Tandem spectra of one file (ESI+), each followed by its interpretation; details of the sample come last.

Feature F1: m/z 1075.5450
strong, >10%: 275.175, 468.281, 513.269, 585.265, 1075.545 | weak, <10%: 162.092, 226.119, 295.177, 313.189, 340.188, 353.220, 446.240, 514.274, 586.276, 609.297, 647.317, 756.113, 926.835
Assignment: [M+Na]+ of C51H76N10O14; a weak lead is Nostopeptolide 1052, CCC(C)C(NC(C)=O)C(=O)NC1COC(=O)C2CCCN2C(=O)C(Cc2ccc(O)cc2)NC(=O)C(CC(N)=O)NC(=O)CNC(=O)C(CC(C)C)NC(=O)CC(=O)C(CC(C)C)NC(=O)C2CC(C)CN2C1=O or something close to it. Likely class: Peptidomimetics. This ion alone may not settle the call. tR 10.7 min.
Assigned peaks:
  m/z 1075.545 C51H76N10NaO14+ (precursor)
  m/z 226.119 C10H16N3O3+
  m/z 162.092 C10H12NO+

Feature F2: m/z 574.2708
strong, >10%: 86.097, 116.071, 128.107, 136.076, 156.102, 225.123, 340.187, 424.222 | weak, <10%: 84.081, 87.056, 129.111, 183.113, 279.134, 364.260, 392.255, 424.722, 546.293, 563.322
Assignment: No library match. Formula: undetermined. Low-mass fragments fit 116.071 C5H10NO2+, 87.056 C3H7N2O+, 86.097 C5H12N+, 84.081 C5H10N+. Commonly read as 86.097 (leucine or isoleucine immonium), though other structures fit. tR 10.6 min.

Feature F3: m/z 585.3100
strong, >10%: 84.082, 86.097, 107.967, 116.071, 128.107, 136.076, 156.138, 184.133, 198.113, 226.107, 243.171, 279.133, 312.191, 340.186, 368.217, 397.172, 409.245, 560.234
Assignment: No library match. Formula: undetermined. Low-mass fragments fit 116.071 C5H10NO2+, 86.097 C5H12N+, 84.082 C5H10N+. Commonly read as 86.097 (leucine or isoleucine immonium), 84.082 (lysine or pipecolate immonium), though other structures fit. tR 10.9 min.

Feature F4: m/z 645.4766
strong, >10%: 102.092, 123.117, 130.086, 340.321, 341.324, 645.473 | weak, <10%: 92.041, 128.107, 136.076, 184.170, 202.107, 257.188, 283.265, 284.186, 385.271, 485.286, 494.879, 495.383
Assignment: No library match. Formula: undetermined. Low-mass fragments fit 123.117 C9H15+, 102.092 C5H12NO+. tR 10.8 min.

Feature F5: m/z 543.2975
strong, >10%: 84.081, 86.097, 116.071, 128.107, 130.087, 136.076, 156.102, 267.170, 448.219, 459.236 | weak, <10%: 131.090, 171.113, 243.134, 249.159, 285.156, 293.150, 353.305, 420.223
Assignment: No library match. Formula: undetermined. Low-mass fragments fit 116.071 C5H10NO2+, 86.097 C5H12N+, 84.081 C5H10N+. Commonly read as 86.097 (leucine or isoleucine immonium), 84.081 (lysine or pipecolate immonium), though other structures fit. tR 10.7 min.

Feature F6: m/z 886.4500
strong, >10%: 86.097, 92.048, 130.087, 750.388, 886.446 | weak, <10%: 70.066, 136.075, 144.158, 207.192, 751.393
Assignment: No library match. Formula: undetermined. Low-mass fragments fit 86.097 C5H12N+, 70.066 C4H8N+. Commonly read as 86.097 (leucine or isoleucine immonium), though other structures fit. tR 11.1 min.

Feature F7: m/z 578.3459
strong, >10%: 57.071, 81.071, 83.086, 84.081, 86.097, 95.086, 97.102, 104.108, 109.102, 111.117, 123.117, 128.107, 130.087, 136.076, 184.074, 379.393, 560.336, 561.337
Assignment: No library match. Tentative formulas, best first: C28H53NO9P+ 0.76; C30H48N3O8+ 0.10; C33H49NNaO6+ 0.08. Top candidate: [M+H]+ of C28H52NO9P. Under C28H53NO9P+: main product ions: 560.336 C28H51NO8P+, 379.393 C26H51O+, 184.074 C5H15NO4P+, 136.076 C8H10NO+, 130.087 C6H12NO2+, 128.107 C7H14NO+, 123.117 C9H15+, 111.117 C8H15+, 109.102 C8H13+, 104.108 C5H14NO+, 97.102 C7H13+, 95.086 C7H11+, 86.097 C5H12N+, 84.081 C5H10N+, 83.086 C6H11+, 81.071 C6H9+, 57.071 C4H9+. Neutral losses: H2O to 560.336. tR 10.6 min.

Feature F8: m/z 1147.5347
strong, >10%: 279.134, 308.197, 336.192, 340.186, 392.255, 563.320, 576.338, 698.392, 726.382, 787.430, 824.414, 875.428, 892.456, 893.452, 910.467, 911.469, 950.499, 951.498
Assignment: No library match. Formula: undetermined. tR 10.6 min.

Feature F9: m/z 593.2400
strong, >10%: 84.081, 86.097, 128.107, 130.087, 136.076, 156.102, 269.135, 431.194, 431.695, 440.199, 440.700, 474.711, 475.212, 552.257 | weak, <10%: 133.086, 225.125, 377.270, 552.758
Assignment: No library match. Formula: undetermined. Neutral losses: C12H20O10 to 269.135. Low-mass fragments fit 86.097 C5H12N+, 84.081 C5H10N+. Commonly read as 84.081 (lysine or pipecolate immonium), though other structures fit. tR 10.5 min.

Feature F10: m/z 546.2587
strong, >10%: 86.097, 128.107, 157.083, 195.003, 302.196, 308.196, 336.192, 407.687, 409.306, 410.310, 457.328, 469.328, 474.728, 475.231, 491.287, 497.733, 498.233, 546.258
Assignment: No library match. Formula: undetermined. Low-mass fragments fit 86.097 C5H12N+. Commonly read as 86.097 (leucine or isoleucine immonium), though other structures fit. tR 10.9 min.

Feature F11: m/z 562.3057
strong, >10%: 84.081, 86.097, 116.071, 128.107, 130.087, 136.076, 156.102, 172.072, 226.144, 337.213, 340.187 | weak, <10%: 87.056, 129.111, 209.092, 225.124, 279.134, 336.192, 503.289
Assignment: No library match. Formula: undetermined. Low-mass fragments fit 172.072 C6H10N3O3+, 116.071 C5H10NO2+, 87.056 C3H7N2O+, 86.097 C5H12N+, 84.081 C5H10N+. Commonly read as 86.097 (leucine or isoleucine immonium), 84.081 (lysine or pipecolate immonium), though other structures fit. tR 10.6 min.

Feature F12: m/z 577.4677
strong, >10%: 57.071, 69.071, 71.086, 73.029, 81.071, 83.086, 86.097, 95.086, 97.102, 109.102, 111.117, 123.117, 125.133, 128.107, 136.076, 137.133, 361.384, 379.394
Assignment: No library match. Formula: undetermined. Low-mass fragments fit 137.133 C10H17+, 125.133 C9H17+, 123.117 C9H15+, 111.117 C8H15+, 109.102 C8H13+, 97.102 C7H13+, 95.086 C7H11+, 86.097 C5H12N+, 83.086 C6H11+, 81.071 C6H9+, 73.029 C3H5O2+, 71.086 C5H11+, 69.071 C5H9+, 57.071 C4H9+. tR 11.0 min.

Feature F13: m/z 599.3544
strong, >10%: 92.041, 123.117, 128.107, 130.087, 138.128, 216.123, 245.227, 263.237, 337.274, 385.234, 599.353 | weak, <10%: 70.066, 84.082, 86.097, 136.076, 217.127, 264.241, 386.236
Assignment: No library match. Formula: undetermined. Low-mass fragments fit 138.128 C9H16N+, 130.087 C6H12NO2+, 123.117 C9H15+, 86.097 C5H12N+. tR 10.7 min.

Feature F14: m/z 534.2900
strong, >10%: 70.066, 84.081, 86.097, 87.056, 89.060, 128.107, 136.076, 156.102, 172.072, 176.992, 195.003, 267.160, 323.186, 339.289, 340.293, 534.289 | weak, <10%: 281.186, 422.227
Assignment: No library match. Formula: undetermined. Low-mass fragments fit 172.072 C6H10N3O3+, 89.060 C4H9O2+, 87.056 C3H7N2O+, 86.097 C5H12N+, 84.081 C5H10N+, 70.066 C4H8N+. Commonly read as 86.097 (leucine or isoleucine immonium), 84.081 (lysine or pipecolate immonium), though other structures fit. tR 10.5 min.

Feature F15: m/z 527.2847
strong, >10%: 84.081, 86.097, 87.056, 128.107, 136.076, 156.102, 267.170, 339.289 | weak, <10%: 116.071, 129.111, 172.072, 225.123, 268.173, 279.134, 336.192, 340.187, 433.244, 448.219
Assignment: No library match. Formula: undetermined. Low-mass fragments fit 172.072 C6H10N3O3+, 116.071 C5H10NO2+, 87.056 C3H7N2O+, 86.097 C5H12N+, 84.081 C5H10N+. Commonly read as 86.097 (leucine or isoleucine immonium), 84.081 (lysine or pipecolate immonium), though other structures fit. tR 10.6 min.

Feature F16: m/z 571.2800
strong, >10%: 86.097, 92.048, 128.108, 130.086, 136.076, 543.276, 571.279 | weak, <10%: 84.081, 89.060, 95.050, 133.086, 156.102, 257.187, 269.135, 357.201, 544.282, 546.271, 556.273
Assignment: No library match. Formula: undetermined. Low-mass fragments fit 128.108 C7H14NO+, 95.050 C6H7O+, 89.060 C4H9O2+, 86.097 C5H12N+, 84.081 C5H10N+. Commonly read as 86.097 (leucine or isoleucine immonium), 84.081 (lysine or pipecolate immonium), though other structures fit. tR 10.8 min.

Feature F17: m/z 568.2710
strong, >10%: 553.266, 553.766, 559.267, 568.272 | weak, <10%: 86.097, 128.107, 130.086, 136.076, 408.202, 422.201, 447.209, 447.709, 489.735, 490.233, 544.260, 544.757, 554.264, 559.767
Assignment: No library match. Formula: undetermined. Low-mass fragments fit 86.097 C5H12N+. Commonly read as 86.097 (leucine or isoleucine immonium), though other structures fit. tR 10.8 min.

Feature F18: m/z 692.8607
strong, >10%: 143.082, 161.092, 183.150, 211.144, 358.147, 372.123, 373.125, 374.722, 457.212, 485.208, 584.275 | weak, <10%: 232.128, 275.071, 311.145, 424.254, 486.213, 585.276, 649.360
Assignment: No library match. Formula: undetermined. Low-mass fragments fit 161.092 C6H13N2O3+, 143.082 C6H11N2O2+. tR 10.7 min.

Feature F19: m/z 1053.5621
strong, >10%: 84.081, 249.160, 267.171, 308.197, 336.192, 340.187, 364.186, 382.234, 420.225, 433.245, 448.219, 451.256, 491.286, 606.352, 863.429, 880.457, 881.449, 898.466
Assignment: [M+H]+ of C51H76N10O14; a weak lead is Nostopeptolide 1052, CCC(C)C(NC(C)=O)C(=O)NC1COC(=O)C2CCCN2C(=O)C(Cc2ccc(O)cc2)NC(=O)C(CC(N)=O)NC(=O)CNC(=O)C(CC(C)C)NC(=O)CC(=O)C(CC(C)C)NC(=O)C2CC(C)CN2C1=O or something close to it. Likely class: Peptidomimetics. tR 10.6 min.
Chance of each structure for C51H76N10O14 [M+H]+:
  Nostopeptolide 1052, CCC(C)C(NC(C)=O)C(=O)NC1COC(=O)C2CCCN2C(=O)C(Cc2ccc(O)cc2)NC(=O)C(CC(N)=O)NC(=O)CNC(=O)C(CC(C)C)NC(=O)CC(=O)C(CC(C)C)NC(=O)C2CC(C)CN2C1=O, p=41%
  other, p=59%
Assigned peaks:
  m/z 364.186 C14H22N9O3+
  m/z 84.081 C5H10N+

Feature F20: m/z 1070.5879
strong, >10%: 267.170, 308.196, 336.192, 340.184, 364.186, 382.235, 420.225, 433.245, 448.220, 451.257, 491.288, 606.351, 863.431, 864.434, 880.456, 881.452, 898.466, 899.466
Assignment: [M+NH4]+ of C51H76N10O14; a weak lead is Nostopeptolide 1052, CCC(C)C(NC(C)=O)C(=O)NC1COC(=O)C2CCCN2C(=O)C(Cc2ccc(O)cc2)NC(=O)C(CC(N)=O)NC(=O)CNC(=O)C(CC(C)C)NC(=O)CC(=O)C(CC(C)C)NC(=O)C2CC(C)CN2C1=O or something close to it. tR 10.9 min.
Chance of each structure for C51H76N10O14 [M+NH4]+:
  Nostopeptolide 1052, CCC(C)C(NC(C)=O)C(=O)NC1COC(=O)C2CCCN2C(=O)C(Cc2ccc(O)cc2)NC(=O)C(CC(N)=O)NC(=O)CNC(=O)C(CC(C)C)NC(=O)CC(=O)C(CC(C)C)NC(=O)C2CC(C)CN2C1=O, p=18%
  other, p=82%
Assigned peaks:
  m/z 364.186 C14H22N9O3+
  m/z 308.196 C12H22N9O+

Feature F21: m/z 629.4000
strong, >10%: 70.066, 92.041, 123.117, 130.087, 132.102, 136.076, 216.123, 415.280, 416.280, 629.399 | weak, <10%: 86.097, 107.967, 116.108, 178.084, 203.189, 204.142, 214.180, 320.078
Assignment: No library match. Formula: undetermined. Low-mass fragments fit 123.117 C9H15+, 116.108 C6H14NO+, 86.097 C5H12N+, 70.066 C4H8N+. tR 10.9 min.

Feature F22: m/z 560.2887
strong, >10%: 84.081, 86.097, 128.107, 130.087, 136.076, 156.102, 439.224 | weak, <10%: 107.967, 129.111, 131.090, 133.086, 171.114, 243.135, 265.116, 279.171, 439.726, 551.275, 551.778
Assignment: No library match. Formula: undetermined. Low-mass fragments fit 86.097 C5H12N+, 84.081 C5H10N+. Commonly read as 86.097 (leucine or isoleucine immonium), though other structures fit. tR 10.8 min.

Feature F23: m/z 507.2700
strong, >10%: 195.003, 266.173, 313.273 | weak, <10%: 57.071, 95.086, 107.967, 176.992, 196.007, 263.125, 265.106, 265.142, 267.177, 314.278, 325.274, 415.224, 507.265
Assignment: Likely the lipid LPG 16:0 (C22H45O9P, [M+Na]+). tR 11.0 min.
Assigned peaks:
  m/z 195.003 C3H9NaO6P+
  m/z 176.992 C3H7NaO5P+

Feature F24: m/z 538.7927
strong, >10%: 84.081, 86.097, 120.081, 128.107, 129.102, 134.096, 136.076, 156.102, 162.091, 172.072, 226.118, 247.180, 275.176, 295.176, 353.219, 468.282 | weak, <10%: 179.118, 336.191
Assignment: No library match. Formula: undetermined. Low-mass fragments fit 172.072 C6H10N3O3+, 134.096 C9H12N+, 120.081 C8H10N+, 86.097 C5H12N+, 84.081 C5H10N+. Commonly read as 86.097 (leucine or isoleucine immonium), 84.081 (lysine or pipecolate immonium), though other structures fit. tR 10.7 min.

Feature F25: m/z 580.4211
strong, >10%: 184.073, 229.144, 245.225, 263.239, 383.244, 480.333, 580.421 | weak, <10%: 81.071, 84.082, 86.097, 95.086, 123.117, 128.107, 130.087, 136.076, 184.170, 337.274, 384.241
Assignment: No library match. Tentative formulas, best first: C33H58NO7+ 0.83. Under C33H58NO7+: fragment formulas: 480.333 C27H46NO6+, 384.241 C20H34NO6+, 383.244 C21H35O6+, 337.274 C21H37O3+, 263.239 C18H31O+, 229.144 C12H21O4+, 184.170 C11H22NO+, 136.076 C8H10NO+, 130.087 C6H12NO2+, 128.107 C7H14NO+, 123.117 C9H15+, 95.086 C7H11+, 86.097 C5H12N+, 84.082 C5H10N+, 81.071 C6H9+. tR 11.0 min.

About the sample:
Sample origin: Nostoc punctiforme
MS platform: Q Exactive
Preparation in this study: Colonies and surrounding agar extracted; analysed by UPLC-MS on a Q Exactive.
Genotype: wild type
Strain: ATCC 29133 (PCC 73102)
Extract: colony and surrounding agar
Study: Nostoc punctiforme ATCC 29133
